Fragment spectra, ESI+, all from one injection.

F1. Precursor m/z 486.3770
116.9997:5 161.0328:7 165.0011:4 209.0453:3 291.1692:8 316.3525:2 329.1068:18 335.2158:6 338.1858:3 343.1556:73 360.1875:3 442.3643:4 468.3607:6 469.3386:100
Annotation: Ion formula probably C27H52NO6+. A better scan would help confirm this. tR 1125 s.

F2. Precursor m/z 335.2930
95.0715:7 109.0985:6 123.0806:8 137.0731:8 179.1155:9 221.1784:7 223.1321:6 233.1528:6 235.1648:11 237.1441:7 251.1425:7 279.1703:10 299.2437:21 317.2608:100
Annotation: Ion formula probably C22H39O2+. A better scan would help confirm this. Some main peaks are unassigned, so the spectrum may be mixed. tR 1130 s.

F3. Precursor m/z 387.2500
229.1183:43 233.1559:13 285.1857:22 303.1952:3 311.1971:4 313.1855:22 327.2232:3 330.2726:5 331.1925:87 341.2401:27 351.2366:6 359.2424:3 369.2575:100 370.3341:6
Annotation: Ion formula probably C24H35O4+. A better scan would help confirm this. Some main peaks are unassigned, so the spectrum may be mixed. tR 1131 s.

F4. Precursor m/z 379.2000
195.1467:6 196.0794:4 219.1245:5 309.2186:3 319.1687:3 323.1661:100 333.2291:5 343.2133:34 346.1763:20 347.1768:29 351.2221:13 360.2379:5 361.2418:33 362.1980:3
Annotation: Ion formula probably C20H33ClNaO3+. Another ion of the same compound would help confirm this. Some main peaks are unassigned, so the spectrum may be mixed. tR 1137 s.

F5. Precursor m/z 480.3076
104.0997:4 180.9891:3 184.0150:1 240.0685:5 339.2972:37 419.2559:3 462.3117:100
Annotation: Ion formula probably C23H47NO7P+. A better scan would help confirm this. Some main peaks are unassigned, so the spectrum may be mixed. tR 1140 s.

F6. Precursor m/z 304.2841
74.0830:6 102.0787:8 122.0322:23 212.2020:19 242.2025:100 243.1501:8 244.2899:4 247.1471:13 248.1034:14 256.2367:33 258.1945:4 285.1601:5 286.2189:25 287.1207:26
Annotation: Ion formula probably C17H38NO3+. A better scan would help confirm this. Some main peaks are unassigned, so the spectrum may be mixed. tR 1147 s.

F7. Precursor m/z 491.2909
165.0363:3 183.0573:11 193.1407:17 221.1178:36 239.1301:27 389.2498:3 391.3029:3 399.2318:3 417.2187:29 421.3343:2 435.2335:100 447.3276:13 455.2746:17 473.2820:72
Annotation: Precursor loses H2O to 473.2820, 2 H2O to 455.2746, C4H8 to 435.2335. Candidate ion formulas, none certain: C27H43N2O4S+ (78% of fragment height). tR 1154 s.

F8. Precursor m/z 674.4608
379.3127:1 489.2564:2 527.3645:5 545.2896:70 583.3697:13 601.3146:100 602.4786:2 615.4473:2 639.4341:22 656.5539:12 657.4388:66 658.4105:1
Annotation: Ion formula probably C39H64NO8+. A better scan would help confirm this. Some main peaks are unassigned, so the spectrum may be mixed. tR 1155 s.

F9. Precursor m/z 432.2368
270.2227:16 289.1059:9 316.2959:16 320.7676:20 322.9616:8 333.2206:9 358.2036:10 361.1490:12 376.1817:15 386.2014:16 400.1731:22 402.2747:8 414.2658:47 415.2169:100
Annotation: Ion formula probably C24H34NO6+. A better scan would help confirm this. Some main peaks are unassigned, so the spectrum may be mixed. tR 1156 s.

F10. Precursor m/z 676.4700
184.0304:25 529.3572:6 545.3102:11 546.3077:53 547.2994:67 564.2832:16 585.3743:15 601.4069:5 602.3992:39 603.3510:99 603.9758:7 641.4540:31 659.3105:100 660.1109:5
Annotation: Ion formula probably C39H64NO8+. The selected precursor is its M+2 isotope peak. tR 1161 s.

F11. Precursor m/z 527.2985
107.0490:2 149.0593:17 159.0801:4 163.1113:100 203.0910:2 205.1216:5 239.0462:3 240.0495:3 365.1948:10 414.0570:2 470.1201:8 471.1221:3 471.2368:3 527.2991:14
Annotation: C31H43O7+; most likely C31H42O7 as [M+H]+. No structure assigned. Confidence 0.85. tR 1162 s.
Peaks: 527.2991 = C31H43O7+ precursor; 365.1948 = C20H29O6+; 205.1216 = C13H17O2+; 163.1113 = C11H15O+; 159.0801 = C11H11O+; 149.0593 = C9H9O2+
Chance of each structure: 0.17 CC(C)(C)c1cc(CCC(=O)OCC2(COC(=O)CCc3ccc(O)c(C(C)(C)C)c3)COC2)ccc1O as [M+H]+ (in silico); 0.10 CC(C)(C)c1cc(CCC(=O)OCC(CO)(CO)COC(=O)CCc2ccc(O)c(C(C)(C)C)c2)ccc1O as [M+H-H2O]+; 0.73 none of these

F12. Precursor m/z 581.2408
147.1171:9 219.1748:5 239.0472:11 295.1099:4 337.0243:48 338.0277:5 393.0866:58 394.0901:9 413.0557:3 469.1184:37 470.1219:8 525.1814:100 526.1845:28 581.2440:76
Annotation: Precursor loses C4H8 to 525.1814. Fragments with one fitting formula: 147.1171 C11H15+. Candidate ion formulas, none certain: C25H41O15+ (91% of fragment height). tR 1164 s.

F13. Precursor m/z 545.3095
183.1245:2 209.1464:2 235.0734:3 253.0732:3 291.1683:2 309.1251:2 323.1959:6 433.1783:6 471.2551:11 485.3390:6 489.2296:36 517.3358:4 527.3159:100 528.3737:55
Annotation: Ion formula probably C31H45O8+. Another ion of the same compound would help confirm this. Some main peaks are unassigned, so the spectrum may be mixed. tR 1166 s.

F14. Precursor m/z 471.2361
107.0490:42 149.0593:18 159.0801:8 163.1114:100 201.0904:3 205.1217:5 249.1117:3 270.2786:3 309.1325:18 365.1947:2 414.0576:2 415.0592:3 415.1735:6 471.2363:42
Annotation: C27H35O7+; most likely C27H34O7 as [M+H]+. No structure assigned. Confidence 0.76. tR 1167 s.
Peaks: 471.2363 = C27H35O7+ precursor; 415.1735 = C23H27O7+ (C4H8 lost); 309.1325 = C16H21O6+; 205.1217 = C13H17O2+; 163.1114 = C11H15O+; 159.0801 = C11H11O+; 149.0593 = C9H9O2+; 107.0490 = C7H7O+
Chance of each structure for C27H34O7 [M+H]+: 0.17 CC(C)(C)c1cc(CCC(=O)OCC2(COC(=O)CCc3ccc(O)cc3)COC2)ccc1O (in silico); 0.83 none of these

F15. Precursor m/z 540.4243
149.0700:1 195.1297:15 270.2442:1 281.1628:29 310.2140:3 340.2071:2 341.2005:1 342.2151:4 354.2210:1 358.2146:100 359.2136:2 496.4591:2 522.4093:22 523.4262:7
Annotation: Ion formula probably C31H58NO6+. Some main peaks are unassigned, so the spectrum may be mixed. tR 1168 s.

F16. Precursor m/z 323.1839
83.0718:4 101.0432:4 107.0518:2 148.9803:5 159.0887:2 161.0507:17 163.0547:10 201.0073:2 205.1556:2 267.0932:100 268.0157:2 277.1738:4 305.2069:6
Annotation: Ion formula probably C18H27O5+. A better scan would help confirm this. Some main peaks are unassigned, so the spectrum may be mixed. tR 1171 s.

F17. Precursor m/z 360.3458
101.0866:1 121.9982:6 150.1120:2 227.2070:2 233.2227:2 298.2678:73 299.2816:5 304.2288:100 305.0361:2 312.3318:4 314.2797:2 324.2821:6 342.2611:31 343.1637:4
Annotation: Ion formula probably C21H46NO3+. A better scan would help confirm this. Some main peaks are unassigned, so the spectrum may be mixed. tR 1171 s.

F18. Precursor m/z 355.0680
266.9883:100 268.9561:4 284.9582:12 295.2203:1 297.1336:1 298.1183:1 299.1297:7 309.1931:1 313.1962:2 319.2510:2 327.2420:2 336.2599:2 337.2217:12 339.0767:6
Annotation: Likely siloxane background ion. A better scan would help confirm this. Confidence 0.93. tR 1175 s.

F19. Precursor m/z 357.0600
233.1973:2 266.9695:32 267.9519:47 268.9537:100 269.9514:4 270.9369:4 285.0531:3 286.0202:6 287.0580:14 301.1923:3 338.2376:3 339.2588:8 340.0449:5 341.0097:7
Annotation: Likely inorganic or metal-containing ion. A better scan would help confirm this. Confidence 0.76. tR 1180 s.

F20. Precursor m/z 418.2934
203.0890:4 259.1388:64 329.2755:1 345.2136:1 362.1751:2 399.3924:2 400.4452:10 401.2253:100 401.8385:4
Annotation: Ion formula probably C25H40NO4+. A better scan would help confirm this. Some main peaks are unassigned, so the spectrum may be mixed. tR 1186 s.

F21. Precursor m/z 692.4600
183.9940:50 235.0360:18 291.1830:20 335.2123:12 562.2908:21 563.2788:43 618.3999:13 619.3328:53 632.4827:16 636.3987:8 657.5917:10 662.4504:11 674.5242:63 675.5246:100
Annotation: Ion formula probably C41H62N3O6+. A better scan would help confirm this. Some main peaks are unassigned, so the spectrum may be mixed. tR 1187 s.

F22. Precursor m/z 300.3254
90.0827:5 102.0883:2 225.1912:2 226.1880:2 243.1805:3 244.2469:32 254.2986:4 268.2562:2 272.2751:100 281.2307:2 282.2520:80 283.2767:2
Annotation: Ion formula probably C19H42NO+. A better scan would help confirm this. tR 1196 s.

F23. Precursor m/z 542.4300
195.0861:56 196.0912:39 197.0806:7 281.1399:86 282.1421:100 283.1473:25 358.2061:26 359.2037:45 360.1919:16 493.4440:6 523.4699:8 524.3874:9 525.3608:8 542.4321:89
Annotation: Ion formula probably C31H58NO6+. The selected precursor is its M+2 isotope peak. tR 1204 s.

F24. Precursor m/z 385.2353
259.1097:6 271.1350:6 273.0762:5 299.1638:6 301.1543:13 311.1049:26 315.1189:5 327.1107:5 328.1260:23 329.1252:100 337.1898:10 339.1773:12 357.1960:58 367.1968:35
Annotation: Ion formula probably C24H33O4+. A better scan would help confirm this. Some main peaks are unassigned, so the spectrum may be mixed. tR 1205 s.

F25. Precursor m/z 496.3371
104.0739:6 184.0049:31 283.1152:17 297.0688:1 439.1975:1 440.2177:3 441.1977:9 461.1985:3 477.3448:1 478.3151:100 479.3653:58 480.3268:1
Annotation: Composition C24H51NO7P+; not identified further. A better scan would help confirm this. Some main peaks are unassigned, so the spectrum may be mixed. tR 1210 s.

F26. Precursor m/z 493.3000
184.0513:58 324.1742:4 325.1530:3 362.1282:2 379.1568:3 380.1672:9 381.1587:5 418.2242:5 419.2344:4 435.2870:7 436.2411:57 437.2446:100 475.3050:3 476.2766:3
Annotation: Candidate ion formulas, none certain: C23H46N2O7P+ (78% of fragment height). tR 1216 s.

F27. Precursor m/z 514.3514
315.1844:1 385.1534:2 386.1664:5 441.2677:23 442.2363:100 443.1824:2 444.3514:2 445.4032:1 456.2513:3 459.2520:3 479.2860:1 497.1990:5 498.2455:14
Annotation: Ion formula probably C31H48NO5+. A better scan would help confirm this. Some main peaks are unassigned, so the spectrum may be mixed. tR 1224 s.

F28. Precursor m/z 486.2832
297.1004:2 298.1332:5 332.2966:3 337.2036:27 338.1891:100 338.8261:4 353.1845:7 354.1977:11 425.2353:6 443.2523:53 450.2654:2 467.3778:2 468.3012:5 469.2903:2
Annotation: Ion formula probably C28H40NO6+. A better scan would help confirm this. Confidence 0.74. tR 1227 s.
Peaks: 425.2353 = C26H33O5+ (C2H7NO lost); 338.1891 = C25H24N+

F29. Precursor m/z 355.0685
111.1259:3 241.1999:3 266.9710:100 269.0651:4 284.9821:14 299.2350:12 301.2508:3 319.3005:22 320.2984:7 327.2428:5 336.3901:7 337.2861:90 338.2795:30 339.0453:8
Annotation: Likely siloxane background ion. A better scan would help confirm this. Confidence 0.93. tR 1235 s.

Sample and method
Species: Homo sapiens
Instrument: LTQ Orbitrap Velos
Preparation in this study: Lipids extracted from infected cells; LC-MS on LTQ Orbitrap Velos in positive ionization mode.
Dose: MOI 5
Strain: 2B4
Treatment: mock infection
Material: cells
Method: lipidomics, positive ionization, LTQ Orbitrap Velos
Time: 60 h post-infection
Project: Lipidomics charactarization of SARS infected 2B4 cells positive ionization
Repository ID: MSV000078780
